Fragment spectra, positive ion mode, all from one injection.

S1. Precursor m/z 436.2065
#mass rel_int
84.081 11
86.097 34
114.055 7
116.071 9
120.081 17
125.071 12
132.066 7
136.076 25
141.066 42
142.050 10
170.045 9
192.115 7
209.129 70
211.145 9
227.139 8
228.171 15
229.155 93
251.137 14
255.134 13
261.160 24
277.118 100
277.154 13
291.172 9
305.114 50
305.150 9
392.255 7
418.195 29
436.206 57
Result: Precursor loses H2O to 418.195. Fragments with one fitting formula: 142.050 C6H8NO3+, 141.066 C6H9N2O2+, 136.076 C8H10NO+, 132.066 C5H10NO3+, 125.071 C6H9N2O+, 120.081 C8H10N+, 116.071 C5H10NO2+, 114.055 C5H8NO2+, 86.097 C5H12N+, 84.081 C5H10N+. Ranked ion formulas (unconfirmed): C21H30N3O7+ 0.20. tR 4.2 min.

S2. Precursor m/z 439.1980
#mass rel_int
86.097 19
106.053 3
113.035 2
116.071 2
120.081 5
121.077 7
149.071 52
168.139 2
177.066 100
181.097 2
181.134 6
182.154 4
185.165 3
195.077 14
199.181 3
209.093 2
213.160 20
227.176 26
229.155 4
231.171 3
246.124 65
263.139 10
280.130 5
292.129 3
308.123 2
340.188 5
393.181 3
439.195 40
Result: Ranked ion formulas (unconfirmed): C23H27N4O5+ 0.87. Top candidate: [M+H]+ of C23H26N4O5. If C23H27N4O5+: peaks explained: 280.130 C13H18N3O4+, 263.139 C14H19N2O3+, 246.124 C13H16N3O2+, 213.160 C11H21N2O2+, 195.077 C9H11N2O3+, 181.134 C10H17N2O+, 177.066 C9H9N2O2+, 149.071 C8H9N2O+, 121.077 C7H9N2+, 120.081 C8H10N+, 86.097 C5H12N+. tR 4.2 min.

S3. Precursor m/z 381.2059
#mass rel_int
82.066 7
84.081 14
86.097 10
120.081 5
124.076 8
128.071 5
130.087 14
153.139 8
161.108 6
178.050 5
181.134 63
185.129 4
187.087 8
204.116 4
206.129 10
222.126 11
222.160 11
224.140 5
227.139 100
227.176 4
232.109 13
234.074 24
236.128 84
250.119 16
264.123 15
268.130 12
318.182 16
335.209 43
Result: Fragments with one fitting formula: 161.108 C10H13N2+, 153.139 C9H17N2+, 130.087 C6H12NO2+, 128.071 C6H10NO2+, 124.076 C7H10NO+, 120.081 C8H10N+, 86.097 C5H12N+, 84.081 C5H10N+, 82.066 C5H8N+. tR 4.2 min.

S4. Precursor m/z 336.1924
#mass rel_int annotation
82.066 3
84.045 6 C4H6NO+
84.081 3
86.097 7 C5H12N+
116.071 2
120.081 4 C8H10N+
123.092 4 C7H11N2+
128.071 2
138.053 3
142.033 3
148.112 2
156.066 85 C7H10NO3+
170.061 2
171.064 3
177.101 2
179.155 7 C11H19N2+
182.079 11
189.087 2
191.118 9 C11H15N2O+
195.149 2
205.096 2
207.149 40 C12H19N2O+
222.149 3
223.106 4
272.130 8
295.163 40
308.197 3
336.190 100 precursor
Result: Best ion formula, uncertain: C17H26N3O4+. Another ion of the same compound would help confirm this. (p = 0.78). tR 4.2 min.

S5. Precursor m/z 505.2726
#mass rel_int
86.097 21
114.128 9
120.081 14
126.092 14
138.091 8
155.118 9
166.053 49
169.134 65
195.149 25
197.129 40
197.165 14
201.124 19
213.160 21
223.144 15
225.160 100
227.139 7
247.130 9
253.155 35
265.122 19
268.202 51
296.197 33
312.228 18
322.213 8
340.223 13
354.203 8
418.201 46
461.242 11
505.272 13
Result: Fragments with one fitting formula: 169.134 C9H17N2O+, 155.118 C8H15N2O+, 138.091 C8H12NO+, 126.092 C7H12NO+, 120.081 C8H10N+, 114.128 C7H16N+, 86.097 C5H12N+. tR 4.2 min.

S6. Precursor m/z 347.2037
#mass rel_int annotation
163.073 100 C6H7N6+
177.088 16 C7H9N6+
207.099 8
209.115 10
239.125 40
315.177 2
Result: [M+H]+ of C13H26N6O5; best candidate, uncertain: COCNc1nc(N(COC)COC)nc(N(COC)COC)n1. Class: Triazines. (p = 0.69). tR 4.3 min.
Chance of each structure for C13H26N6O5 [M+H]+: COCNc1nc(N(COC)COC)nc(N(COC)COC)n1, p=0.69; something else, p=0.31

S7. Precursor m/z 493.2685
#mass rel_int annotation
86.096 5 C5H12N+
98.096 6
120.080 6
124.113 4 C8H14N+
127.123 6 C7H15N2+
132.066 4
136.076 10 C8H10NO+
138.092 7 C8H12NO+
140.107 7 C8H14NO+
141.102 11 C7H13N2O+
155.118 12 C8H15N2O+
165.055 5 C9H9O3+
182.081 14 C9H12NO3+
185.129 7 C9H17N2O2+
195.149 11 C11H19N2O+
211.181 11 C12H23N2O+
219.133 5 C9H19N2O4+
223.144 14 C12H19N2O2+
239.176 100 C13H23N2O2+
240.171 32 C12H22N3O2+
267.171 27 C14H23N2O3+
268.166 18 C13H22N3O3+
281.149 6 C14H21N2O4+
284.197 22 C14H26N3O3+
285.181 25 C14H25N2O4+
312.192 8 C15H26N3O4+
335.208 6 C17H27N4O3+
448.244 24 C23H34N3O6+ (CH3NO lost)
Result: Best ion formula, uncertain: C24H37N4O7+. This scan alone may not settle the call. (p = 0.70). tR 4.3 min.

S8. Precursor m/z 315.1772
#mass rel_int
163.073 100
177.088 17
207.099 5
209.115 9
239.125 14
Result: Not annotated. tR 4.3 min.

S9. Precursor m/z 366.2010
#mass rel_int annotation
86.097 1
140.032 16 C4H7NNaO3+
207.111 7 C9H16N2NaO2+
235.106 3 C10H16N2NaO3+
253.116 67 C10H18N2NaO4+
267.132 3 C11H20N2NaO4+ (C5H9NO lost)
279.171 2
366.200 100 precursor
Result: C16H29N3NaO5+; most likely C16H29N3O5 as [M+Na]+. No structure assigned. (p = 0.74). tR 4.3 min.

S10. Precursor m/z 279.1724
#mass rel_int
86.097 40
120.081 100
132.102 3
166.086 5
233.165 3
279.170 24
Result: Fragments with one fitting formula: 120.081 C8H10N+, 86.097 C5H12N+. tR 4.3 min.

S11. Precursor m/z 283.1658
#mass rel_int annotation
84.045 4 C4H6NO+
86.097 2
110.097 10 C7H12N+
116.071 2
118.087 7 C5H12NO2+
138.091 100 C8H12NO+
140.107 27 C8H14NO+
156.102 30 C8H14NO2+
166.086 8 C9H12NO2+
166.123 4 C10H16NO+
177.088 3
184.097 31 C9H14NO3+ (C5H9NO lost)
237.160 6 C13H21N2O2+ (CH2O2 lost)
283.165 47 precursor
Result: C14H23N2O4+; most likely C14H22N2O4 as [M+H]+. No structure assigned. This scan alone may not settle the call. (p = 0.71). tR 4.3 min.

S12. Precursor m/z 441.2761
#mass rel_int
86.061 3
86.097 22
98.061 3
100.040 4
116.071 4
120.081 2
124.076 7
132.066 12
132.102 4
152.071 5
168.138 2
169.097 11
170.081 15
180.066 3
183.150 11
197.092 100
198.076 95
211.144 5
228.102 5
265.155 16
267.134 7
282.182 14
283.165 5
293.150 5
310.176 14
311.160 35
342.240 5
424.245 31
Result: Fragments with one fitting formula: 170.081 C8H12NO3+, 169.097 C8H13N2O2+, 152.071 C8H10NO2+, 132.066 C5H10NO3+, 124.076 C7H10NO+, 86.097 C5H12N+. tR 4.3 min.

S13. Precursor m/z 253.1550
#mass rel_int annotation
81.071 5 C6H9+
86.097 6 C5H12N+
87.100 3
151.087 7 C8H11N2O+
153.102 5 C8H13N2O+
154.050 2
166.123 2
167.118 5 C9H15N2O+ (C4H6O2 lost)
168.068 5
178.110 6
179.154 6 C11H19N2+ (C2H2O3 lost)
207.113 6 C11H15N2O2+ (C2H6O lost)
207.149 70 C12H19N2O+ (CH2O2 lost)
211.144 7 C11H19N2O2+ (C2H2O lost)
212.148 35
217.134 3
235.144 100 C13H19N2O2+ (H2O lost)
253.155 93 precursor
Result: C13H21N2O3+; most likely C13H20N2O3 as [M+H]+. No structure assigned. (p = 0.80). tR 4.4 min.

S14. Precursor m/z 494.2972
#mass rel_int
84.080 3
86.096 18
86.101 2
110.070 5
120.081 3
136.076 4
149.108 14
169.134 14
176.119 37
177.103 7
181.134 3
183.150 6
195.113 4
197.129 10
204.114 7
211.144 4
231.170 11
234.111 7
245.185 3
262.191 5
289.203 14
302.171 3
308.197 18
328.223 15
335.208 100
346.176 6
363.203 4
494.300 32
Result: Best ion formula, uncertain: C23H44NO10+. This spectrum alone may not be enough to confirm it. tR 4.4 min.

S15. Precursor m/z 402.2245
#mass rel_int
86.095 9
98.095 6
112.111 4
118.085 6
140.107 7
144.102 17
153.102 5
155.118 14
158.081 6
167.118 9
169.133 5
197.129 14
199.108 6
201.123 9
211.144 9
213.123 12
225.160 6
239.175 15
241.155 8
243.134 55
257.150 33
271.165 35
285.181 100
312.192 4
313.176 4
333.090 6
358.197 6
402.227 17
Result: Ranked ion formulas (unconfirmed): C18H32N3O7+ 0.60. Top candidate: [M+H]+ of C18H31N3O7. If C18H32N3O7+: fragments: 358.197 C16H28N3O6+, 313.176 C15H25N2O5+, 312.192 C15H26N3O4+, 285.181 C14H25N2O4+, 271.165 C13H23N2O4+, 257.150 C12H21N2O4+, 243.134 C11H19N2O4+, 241.155 C12H21N2O3+, 239.175 C13H23N2O2+, 225.160 C12H21N2O2+, 213.123 C10H17N2O3+, 211.144 C11H19N2O2+, 201.123 C9H17N2O3+, 199.108 C9H15N2O3+, 197.129 C10H17N2O2+, 169.133 C9H17N2O+, 167.118 C9H15N2O+, 158.081 C7H12NO3+, 155.118 C8H15N2O+, 153.102 C8H13N2O+, 144.102 C7H14NO2+, 140.107 C8H14NO+. tR 4.4 min.

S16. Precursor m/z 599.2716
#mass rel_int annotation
86.097 4 C5H12N+
120.081 4 C8H10N+
124.037 5 C4H7NNaO2+
188.035 6 C10H6NO3+
205.131 5 C10H18N2NaO+
219.147 4 C11H20N2NaO+
223.105 13 C9H16N2NaO3+
247.141 4 C9H19N4O4+
263.137 4 C12H20N2NaO3+
287.104 22
291.131 4
307.162 4
332.159 4 C15H23N3NaO4+
334.174 12 C15H25N3NaO4+
339.191 4 C17H27N2O5+
348.189 8 C16H27N3NaO4+
362.205 14 C17H29N3NaO4+
376.185 9 C17H27N3NaO5+
390.200 5 C18H29N3NaO5+
398.172 4 C21H24N3O5+
406.232 26 C19H33N3NaO5+
408.209 3 C27H26N3O+
440.180 6 C21H27N3NaO6+
491.247 16 C22H36N4NaO7+
535.275 35
555.247 12
581.265 4
599.272 100 precursor
Result: Best ion formula, uncertain: C28H40N4NaO9+. Another ion of the same compound would help confirm this. (p = 0.89). tR 4.4 min.

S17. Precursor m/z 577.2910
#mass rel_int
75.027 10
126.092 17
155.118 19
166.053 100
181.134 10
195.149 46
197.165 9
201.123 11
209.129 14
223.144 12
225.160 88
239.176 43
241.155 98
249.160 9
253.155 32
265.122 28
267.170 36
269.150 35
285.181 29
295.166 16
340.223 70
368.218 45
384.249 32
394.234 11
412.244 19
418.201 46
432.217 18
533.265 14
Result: Fragments with one fitting formula: 155.118 C8H15N2O+, 126.092 C7H12NO+. tR 4.4 min.

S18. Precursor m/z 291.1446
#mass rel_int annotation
81.045 2 C4H5N2+
86.097 2 C5H12N+
97.065 1
98.061 5 C5H8NO+
108.056 24 C5H6N3+
110.072 1
115.076 1
116.071 1
120.081 1
126.055 3 C6H8NO2+
134.071 4 C7H8N3+
150.066 5 C7H8N3O+
156.102 1
162.066 2 C8H8N3O+
177.077 15 C8H9N4O+
178.061 21 C8H8N3O2+
219.161 2 C12H19N4+ (C2O3 lost)
245.140 33 C13H17N4O+ (CH2O2 lost)
247.156 4 C13H19N4O+ (CO2 lost)
291.145 100 precursor
Result: C14H19N4O3+; most likely C14H18N4O3 as [M+H]+. No structure assigned. (p = 0.71). tR 4.4 min.

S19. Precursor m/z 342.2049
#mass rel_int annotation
83.050 4
84.081 4 C5H10N+
86.061 35 C4H8NO+
86.097 27 C5H12N+
96.082 4 C6H10N+
97.065 4
98.097 3
118.087 4 C5H12NO2+
129.066 47 C5H9N2O2+
132.102 8 C6H14NO2+
150.092 3
155.118 5 C8H15N2O+
167.118 16 C9H15N2O+
169.132 5
177.102 4 C10H13N2O+
181.134 20 C10H17N2O+
183.113 97 C9H15N2O2+
197.128 53 C10H17N2O2+
211.108 95 C10H15N2O3+
211.144 5 C11H19N2O2+
212.144 6 C15H18N+
225.124 82 C11H17N2O3+
228.102 6 C14H14NO2+
245.187 3
280.133 12
296.197 100 C15H26N3O3+ (CH2O2 lost)
324.192 11 C16H26N3O4+ (H2O lost)
342.204 20 precursor
Result: Best ion formula, uncertain: C16H28N3O5+. (p = 0.72). tR 4.4 min.

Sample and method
Sample origin: Alteromonas
Instrument: Q Exactive
Medium: iron-supplemented medium
Extract: PPL SPE, not acidified
Genotype: wild type
Study: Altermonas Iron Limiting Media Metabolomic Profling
